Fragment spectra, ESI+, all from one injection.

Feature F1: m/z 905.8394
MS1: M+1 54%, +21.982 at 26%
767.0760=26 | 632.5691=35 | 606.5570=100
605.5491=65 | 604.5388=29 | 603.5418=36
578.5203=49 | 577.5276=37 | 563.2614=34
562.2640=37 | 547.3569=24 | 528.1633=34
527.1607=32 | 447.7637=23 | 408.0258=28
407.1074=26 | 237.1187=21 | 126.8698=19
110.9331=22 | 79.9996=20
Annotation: Ion formula C57H110NO6+; adduct and structure open. The selected precursor is its M+1 isotope peak. Elutes at 0.9 min. CE 25.

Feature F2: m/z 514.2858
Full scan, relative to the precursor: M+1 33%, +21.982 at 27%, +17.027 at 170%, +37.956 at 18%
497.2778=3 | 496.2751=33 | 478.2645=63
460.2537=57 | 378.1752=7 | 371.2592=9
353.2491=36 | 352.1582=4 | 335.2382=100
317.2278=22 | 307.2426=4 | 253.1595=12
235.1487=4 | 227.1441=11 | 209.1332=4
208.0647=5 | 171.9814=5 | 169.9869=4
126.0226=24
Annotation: Ion C26H44NO7S+, likely [M+H]+ of C26H43NO7S; structure open. Elutes at 1.0 min. CE 25.
Peak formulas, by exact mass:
496.2751 = C26H42NO6S+
478.2645 = C26H40NO5S+
460.2537 = C23H40O7S+•
227.1441 = C16H19O+
208.0647 = C7H14NO4S+
126.0226 = C2H8NO3S+
Structure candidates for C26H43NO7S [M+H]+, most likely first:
7-oxo-taurodeoxycholate, CC(CCC(=O)NCCS(=O)(=O)O)C1CCC2C3C(=O)CC4CC(O)CCC4(C)C3CC(O)C12C (38%)
CC(CCC(=O)NCCS(=O)(=O)O)C1CCC23C4C(CC(O)C12C)C1(C)CCC(O)CC1CC43O (4%)
none of these (58%)

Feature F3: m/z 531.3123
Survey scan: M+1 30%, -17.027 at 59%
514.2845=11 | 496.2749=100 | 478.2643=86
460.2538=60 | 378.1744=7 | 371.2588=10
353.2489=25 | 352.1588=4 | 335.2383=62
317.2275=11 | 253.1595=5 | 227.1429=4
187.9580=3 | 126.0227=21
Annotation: Ion C26H47N2O7S+, likely [M+NH4]+ of C26H43NO7S; structure open. Elutes at 0.9 min. CE 25.

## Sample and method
Sample origin: Mus musculus
Instrument: Thermo Q Exactive Plus Orbitrap
This injection: material: liver; genotype: wild type; time: 16 weeks; treatment: normal diet; method: positive mode, reversed phase C18; chromatography: Reversed phase; ACQUITY UPLC CSH C18 (100 x 2.1mm,1.7um)
Dataset: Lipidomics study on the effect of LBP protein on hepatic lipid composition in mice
